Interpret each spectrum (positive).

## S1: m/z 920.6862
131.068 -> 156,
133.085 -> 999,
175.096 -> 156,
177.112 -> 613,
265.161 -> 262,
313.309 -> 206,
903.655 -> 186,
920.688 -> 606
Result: [M+NH4]+ of C46H94O16; a weak lead is CCCCCCCCCCCCCCCCOCCOCCOCCOCCOCCOCCOCCOCCOCCOCCOCCOCCOCCOCCOCCO or something close to it. Likely class: Organooxygen compounds. Elutes at 610 s.
Peak assignments: 920.688 C46H98NO16+ precursor; 903.655 C46H95O16+ loss of NH3; 313.309 C20H41O2+; 175.096 C8H15O4+; 133.085 C6H13O3+; 131.068 C6H11O3+
Ranked candidates for C46H94O16 [M+NH4]+: CCCCCCCCCCCCCCCCOCCOCCOCCOCCOCCOCCOCCOCCOCCOCCOCCOCCOCCOCCOCCO, p=0.33; none of these, p=0.67

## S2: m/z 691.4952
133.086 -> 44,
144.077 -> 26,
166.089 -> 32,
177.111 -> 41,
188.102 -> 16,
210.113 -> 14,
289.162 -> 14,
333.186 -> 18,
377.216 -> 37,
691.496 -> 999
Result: Ion C35H72NaO11+, likely [M+Na]+ of C35H72O11; structure open. Likely class: Organooxygen compounds. Elutes at 590 s.
Peak assignments: 691.496 C35H72NaO11+ precursor; 133.086 C6H13O3+
Ranked candidates for C35H72O11 [M+Na]+: CCCCCCCCCCCCCCCOCCOCCOCCOCCOCCOCCOCCOCCOCCOCCO, p=0.45; CCCCCCCCCCCCCOCCOCCOCCOCCOCCOCCOCCOCCOCCOCCOCC, p=0.09; CCCCCCCCCCCCOCC(C)OCC(C)OCC(C)OCCOCCOCCOCCOCCOCCOCCO, p=0.05; none of these, p=0.41

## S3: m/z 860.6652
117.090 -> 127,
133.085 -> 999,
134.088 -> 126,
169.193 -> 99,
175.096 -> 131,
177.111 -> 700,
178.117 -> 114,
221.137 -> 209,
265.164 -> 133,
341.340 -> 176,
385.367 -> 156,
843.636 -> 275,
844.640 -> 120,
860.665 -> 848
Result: Ion C44H94NO14+, likely [M+NH4]+ of C44H90O14; structure open. Elutes at 666 s.
Peak assignments: 860.665 C44H94NO14+ precursor; 843.636 C44H91O14+ loss of NH3; 385.367 C24H49O3+; 341.340 C22H45O2+; 265.164 C12H25O6+; 221.137 C10H21O5+; 175.096 C8H15O4+; 169.193 C12H25+; 133.085 C6H13O3+; 117.090 C6H13O2+
Ranked candidates for C44H90O14 [M+NH4]+: CCCCCCCCCCCCCCCCCCOCCOCCOCCOCCOCCOCCOCCOCCOCCOCCOCCOCCOCCO, p=0.33; none of these, p=0.67

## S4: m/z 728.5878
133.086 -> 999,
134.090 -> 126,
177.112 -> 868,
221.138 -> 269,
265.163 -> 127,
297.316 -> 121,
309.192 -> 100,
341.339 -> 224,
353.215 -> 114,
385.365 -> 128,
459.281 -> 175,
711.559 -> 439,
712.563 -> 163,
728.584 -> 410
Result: [M+NH4]+ of C38H78O11; a weak lead is CCCCCCCCCCCCCCCCCCOCCOCCOCCOCCOCCOCCOCCOCCOCCOCCO or something close to it. A better scan would help confirm this. Elutes at 672 s.
Peak assignments: 728.584 C38H82NO11+ precursor; 711.559 C38H79O11+ loss of NH3; 459.281 C20H43O11+; 385.365 C24H49O3+; 353.215 C16H33O8+; 341.339 C22H45O2+; 309.192 C14H29O7+; 297.316 C20H41O+; 265.163 C12H25O6+
Ranked candidates for C38H78O11 [M+NH4]+: CCCCCCCCCCCCCCCCCCOCCOCCOCCOCCOCCOCCOCCOCCOCCOCCO, p=0.31; none of these, p=0.69

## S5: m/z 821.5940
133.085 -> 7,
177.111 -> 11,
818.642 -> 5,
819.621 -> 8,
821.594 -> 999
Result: [M+Na]+ of C42H86O13; a weak lead is CCCCCCCCCCCCCCCCCCOCCOCCOCCOCCOCCOCCOCCOCCOCCOCCOCCOCCO or something close to it. Another ion of the same compound would help confirm this. Elutes at 667 s.
Peak assignments: 821.594 C42H86NaO13+ precursor; 133.085 C6H13O3+

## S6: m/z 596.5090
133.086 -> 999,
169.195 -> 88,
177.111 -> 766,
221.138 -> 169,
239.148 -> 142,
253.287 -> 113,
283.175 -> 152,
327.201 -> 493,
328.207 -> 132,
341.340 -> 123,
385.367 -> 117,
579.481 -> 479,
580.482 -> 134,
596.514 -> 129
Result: [M+NH4]+ of C32H66O8; a weak lead is CCCCCCCCCCCCCCCCCCOCCOCCOCCOCCOCCOCCOCCO or something close to it. Likely class: Organooxygen compounds. Elutes at 678 s.
Peak assignments: 596.514 C32H70NO8+ precursor; 579.481 C32H67O8+ loss of NH3; 327.201 C14H31O8+; 283.175 C12H27O7+; 253.287 C18H37+; 239.148 C10H23O6+; 169.195 C12H25+
Ranked candidates for C32H66O8 [M+NH4]+: CCCCCCCCCCCCCCCCCCOCCOCCOCCOCCOCCOCCOCCO, p=0.52; none of these, p=0.48

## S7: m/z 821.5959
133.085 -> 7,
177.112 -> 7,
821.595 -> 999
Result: Best ion formula, uncertain: C42H86NaO13+. Elutes at 669 s.
Peak assignments: 821.595 C42H86NaO13+ precursor; 133.085 C6H13O3+
Ranked candidates for C42H86O13 [M+Na]+: CCCCCCCCCCCCCCCCCCOCCOCCOCCOCCOCCOCCOCCOCCOCCOCCOCCOCCO, p=0.23; CCCCCCCCCCCCOCC(C)OCC(C)OCC(C)OCC(C)OCC(C)OCC(C)OCCOCCOCCOCCOCCOCCO, p=0.14; none of these, p=0.63

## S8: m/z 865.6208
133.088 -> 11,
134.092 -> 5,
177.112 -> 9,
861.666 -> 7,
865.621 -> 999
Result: Best ion formula, uncertain: C44H90NaO14+. Another ion of the same compound would help confirm this. Elutes at 666 s.

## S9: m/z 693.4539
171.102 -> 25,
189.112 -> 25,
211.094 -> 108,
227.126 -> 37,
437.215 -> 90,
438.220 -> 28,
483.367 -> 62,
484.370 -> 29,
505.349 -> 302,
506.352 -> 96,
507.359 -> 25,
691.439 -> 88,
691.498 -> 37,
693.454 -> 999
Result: Best ion formula, uncertain: C37H66NaO10+. Elutes at 652 s.
Peak assignments: 693.454 C37H66NaO10+ precursor; 507.359 C28H52NaO6+; 437.215 C21H34NaO8+; 189.112 C9H17O4+; 171.102 C9H15O3+

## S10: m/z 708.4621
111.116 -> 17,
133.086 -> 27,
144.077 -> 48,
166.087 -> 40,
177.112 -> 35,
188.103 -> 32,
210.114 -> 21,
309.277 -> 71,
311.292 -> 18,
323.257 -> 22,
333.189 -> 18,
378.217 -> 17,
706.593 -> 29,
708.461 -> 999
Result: Small ions: 111.116 C8H15+. Tentative formulas, best first: C39H67NO8P+ 0.21; C46H62NO5+ 0.10. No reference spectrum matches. Elutes at 643 s.

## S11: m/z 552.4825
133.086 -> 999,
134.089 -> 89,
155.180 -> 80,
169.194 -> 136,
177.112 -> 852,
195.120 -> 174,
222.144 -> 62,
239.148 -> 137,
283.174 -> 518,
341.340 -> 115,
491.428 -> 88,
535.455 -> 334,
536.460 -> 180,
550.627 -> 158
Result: [M+NH4]+ of C30H62O7; a weak lead is CCCCCCCCCCCCCCCCCCOCCOCCOCCOCCOCCOCCO or something close to it. Likely class: Organooxygen compounds. Elutes at 680 s.
Peak assignments: 535.455 C30H63O7+ loss of NH3; 491.428 C28H59O6+ loss of C2H7NO; 283.174 C12H27O7+; 239.148 C10H23O6+; 169.194 C12H25+; 155.180 C11H23+
Ranked candidates for C30H62O7 [M+NH4]+: CCCCCCCCCCCCCCCCCCOCCOCCOCCOCCOCCOCCO, p=0.41; none of these, p=0.59

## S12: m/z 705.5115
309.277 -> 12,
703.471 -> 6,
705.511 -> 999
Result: [M+Na]+ of C36H74O11; a weak lead is CCCCCCCCCCCCCCCCOCCOCCOCCOCCOCCOCCOCCOCCOCCOCCO or something close to it. Another ion of the same compound would help confirm this. Elutes at 620 s.

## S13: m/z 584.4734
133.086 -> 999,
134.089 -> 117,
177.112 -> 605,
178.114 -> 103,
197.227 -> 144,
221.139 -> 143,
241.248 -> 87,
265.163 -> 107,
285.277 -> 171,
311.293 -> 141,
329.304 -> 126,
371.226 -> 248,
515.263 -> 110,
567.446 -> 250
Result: [M+NH4]+ of C30H62O9; a weak lead is CCCCCCCCCCCCCCOCCOCCOCCOCCOCCOCCOCCOCCO or something close to it. Likely class: Organooxygen compounds. Elutes at 570 s.
Peak assignments: 567.446 C30H63O9+ loss of NH3; 371.226 C16H35O9+; 311.293 C20H39O2+; 285.277 C18H37O2+; 265.163 C12H25O6+; 221.139 C10H21O5+; 197.227 C14H29+; 133.086 C6H13O3+
Ranked candidates for C30H62O9 [M+NH4]+: CCCCCCCCCCCCCCOCCOCCOCCOCCOCCOCCOCCOCCO, p=0.51; none of these, p=0.49

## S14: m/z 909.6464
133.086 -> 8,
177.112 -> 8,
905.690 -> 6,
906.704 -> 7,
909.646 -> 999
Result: Ion C46H94NaO15+, likely [M+Na]+ of C46H94O15; structure open. Another ion of the same compound would help confirm this. Elutes at 664 s.
Peak assignments: 909.646 C46H94NaO15+ precursor; 133.086 C6H13O3+

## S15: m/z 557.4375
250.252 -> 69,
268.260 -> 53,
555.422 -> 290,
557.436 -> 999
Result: Composition C30H62NaO7+; not identified further. Another ion of the same compound would help confirm this. Elutes at 690 s.

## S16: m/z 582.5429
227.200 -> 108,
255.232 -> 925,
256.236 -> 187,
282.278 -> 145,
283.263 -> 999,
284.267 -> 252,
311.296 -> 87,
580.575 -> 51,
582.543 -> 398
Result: Best ion formula, uncertain: C36H72NO4+. Likely class: Fatty Acyls. Elutes at 682 s.
Peak assignments: 582.543 C36H72NO4+ precursor; 311.296 C20H39O2+; 283.263 C18H35O2+; 282.278 C18H36NO+; 255.232 C16H31O2+; 227.200 C14H27O2+

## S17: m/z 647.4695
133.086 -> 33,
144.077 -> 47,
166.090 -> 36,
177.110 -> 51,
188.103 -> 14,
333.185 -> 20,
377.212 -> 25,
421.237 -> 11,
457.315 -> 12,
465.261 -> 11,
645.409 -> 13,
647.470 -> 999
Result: Ion C33H68NaO10+, likely [M+Na]+ of C33H68O10; structure open. Elutes at 592 s.
Peak assignments: 647.470 C33H68NaO10+ precursor; 457.315 C23H46NaO7+; 421.237 C18H38NaO9+; 377.212 C16H34NaO8+; 133.086 C6H13O3+
Ranked candidates for C33H68O10 [M+Na]+: CCCCCCCCCCCCCCCOCCOCCOCCOCCOCCOCCOCCOCCOCCO, p=0.39; CCCCCCCCCCCCCOCCOCCOCCOCCOCCOCCOCCOCCOCCOCC, p=0.12; CCCCCCCCCCCCOCC(C)OCC(C)OCC(C)OCCOCCOCCOCCOCCOCCO, p=0.05; none of these, p=0.44

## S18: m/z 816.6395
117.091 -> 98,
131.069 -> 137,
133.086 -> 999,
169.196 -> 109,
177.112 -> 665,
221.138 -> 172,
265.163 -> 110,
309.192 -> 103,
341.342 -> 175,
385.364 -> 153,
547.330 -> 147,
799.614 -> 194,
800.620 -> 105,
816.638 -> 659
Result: [M+NH4]+ of C42H86O13; a weak lead is CCCCCCCCCCCCCCCCCCOCCOCCOCCOCCOCCOCCOCCOCCOCCOCCOCCOCCO or something close to it. Elutes at 669 s.
Peak assignments: 816.638 C42H90NO13+ precursor; 799.614 C42H87O13+ loss of NH3; 547.330 C24H51O13+; 385.364 C24H49O3+; 341.342 C22H45O2+; 309.192 C14H29O7+; 265.163 C12H25O6+; 221.138 C10H21O5+; 169.196 C12H25+; 133.086 C6H13O3+; 131.069 C6H11O3+; 117.091 C6H13O2+
Ranked candidates for C42H86O13 [M+NH4]+: CCCCCCCCCCCCCCCCCCOCCOCCOCCOCCOCCOCCOCCOCCOCCOCCOCCOCCO, p=0.40; CC(CCC(COCCOCCOCCOCCOCCOCCOCCOCCOCCOCCOCCOCCO)C(C)CC(C)(C)C)CC(C)(C)C, p=0.03; none of these, p=0.57

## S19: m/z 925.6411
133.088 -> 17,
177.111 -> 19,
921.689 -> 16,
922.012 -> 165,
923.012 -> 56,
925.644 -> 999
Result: Composition C46H94NaO16+; not identified further. Another ion of the same compound would help confirm this. Elutes at 609 s.

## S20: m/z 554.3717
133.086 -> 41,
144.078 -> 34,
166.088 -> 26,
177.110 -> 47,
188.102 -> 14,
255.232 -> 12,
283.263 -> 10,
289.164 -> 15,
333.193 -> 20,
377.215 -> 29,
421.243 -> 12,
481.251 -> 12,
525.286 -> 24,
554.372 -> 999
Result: Tentative formulas, best first: C30H52NO8+ 0.09. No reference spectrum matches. Elutes at 656 s.

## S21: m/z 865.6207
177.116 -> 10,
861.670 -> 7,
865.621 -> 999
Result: Best ion formula, uncertain: C44H90NaO14+. Another ion of the same compound would help confirm this. Elutes at 667 s.

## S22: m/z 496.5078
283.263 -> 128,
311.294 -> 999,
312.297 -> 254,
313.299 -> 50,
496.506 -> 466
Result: Tentative formulas, best first: C32H66NO2+ 0.54. If right, neutral C32H65NO2, [M+H]+. If C32H66NO2+: fragment formulas: 311.294 C20H39O2+, 283.263 C18H35O2+. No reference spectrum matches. Elutes at 645 s.

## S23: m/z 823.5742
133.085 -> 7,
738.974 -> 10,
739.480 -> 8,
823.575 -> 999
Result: Ion C41H84NaO14+, likely [M+Na]+ of C41H84O14; structure open. Likely class: Organooxygen compounds. Another ion of the same compound would help confirm this. Elutes at 586 s.
Peak assignments: 823.575 C41H84NaO14+ precursor; 739.480 C35H72NaO14+ loss of C6H12; 133.085 C6H13O3+

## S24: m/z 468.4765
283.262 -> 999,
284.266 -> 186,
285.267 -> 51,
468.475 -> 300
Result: Ion C30H62NO2+, likely [M]+ of C30H62NO2; structure open. Likely class: Fatty Acyls. Elutes at 610 s.
Peak assignments: 468.475 C30H62NO2+ precursor; 283.262 C18H35O2+
Ranked candidates for C30H62NO2 [M]+: CCCCCCCCCCCCCCCC(=O)OCC[N+](C)(C)CCCCCCCCCC (in silico), p=0.12; tributyl(2-hexadecanoyloxyethyl)azanium, CCCCCCCCCCCCCCCC(=O)OCC[N+](CCCC)(CCCC)CCCC, p=0.11; none of these, p=0.77

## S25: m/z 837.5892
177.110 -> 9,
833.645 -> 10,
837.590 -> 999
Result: Best ion formula, uncertain: C42H86NaO14+. Another ion of the same compound would help confirm this. Elutes at 613 s.

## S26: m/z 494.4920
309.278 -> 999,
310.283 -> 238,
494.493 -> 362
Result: Ion C32H64NO2+, likely [M]+ of C32H64NO2; structure open. A better scan would help confirm this. Elutes at 616 s.
Peak assignments: 494.493 C32H64NO2+ precursor; 309.278 C20H37O2+
Ranked candidates for C32H64NO2 [M]+: CCCCCCCCC=CCCCCCCCC(=O)OCC[N+](C)(C)CCCCCCCCCC (in silico), p=0.10; none of these, p=0.90

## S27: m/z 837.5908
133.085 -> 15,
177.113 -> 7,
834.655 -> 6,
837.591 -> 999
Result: Ion C42H86NaO14+, likely [M+Na]+ of C42H86O14; structure open. Another ion of the same compound would help confirm this. Elutes at 614 s.
Peak assignments: 837.591 C42H86NaO14+ precursor; 133.085 C6H13O3+

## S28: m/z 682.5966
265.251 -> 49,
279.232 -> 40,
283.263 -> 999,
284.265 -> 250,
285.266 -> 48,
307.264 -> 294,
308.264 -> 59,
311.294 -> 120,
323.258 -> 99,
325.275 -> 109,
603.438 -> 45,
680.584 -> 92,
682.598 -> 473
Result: Best ion formula, uncertain: C41H80NO6+. Elutes at 628 s.
Peak assignments: 682.598 C41H80NO6+ precursor; 325.275 C20H37O3+; 323.258 C20H35O3+; 311.294 C20H39O2+; 307.264 C20H35O2+; 283.263 C18H35O2+; 279.232 C18H31O2+; 265.251 C18H33O+

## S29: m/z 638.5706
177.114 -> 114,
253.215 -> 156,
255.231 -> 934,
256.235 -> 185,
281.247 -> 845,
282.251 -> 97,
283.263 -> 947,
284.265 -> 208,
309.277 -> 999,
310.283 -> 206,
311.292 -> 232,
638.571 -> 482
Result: Ion C39H76NO5+, likely [M]+ of C39H76NO5; structure open. Elutes at 681 s.
Peak assignments: 638.571 C39H76NO5+ precursor; 311.292 C20H39O2+; 309.277 C20H37O2+; 283.263 C18H35O2+; 281.247 C18H33O2+; 255.231 C16H31O2+; 253.215 C16H29O2+
Ranked candidates for C39H76NO5 [M]+: CCCCCCCCC=CCCCCCCCC(=O)OCC[N+](C)(CCO)CCOC(=O)CCCCCCCCCCCCC (in silico), p=0.15; none of these, p=0.85

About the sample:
Organism listed for the study: Homo sapiens
MS platform: maXis
Material: child mattress dust
Health: no asthma
Data set: Mattress Dust
Tags: asthma
MassIVE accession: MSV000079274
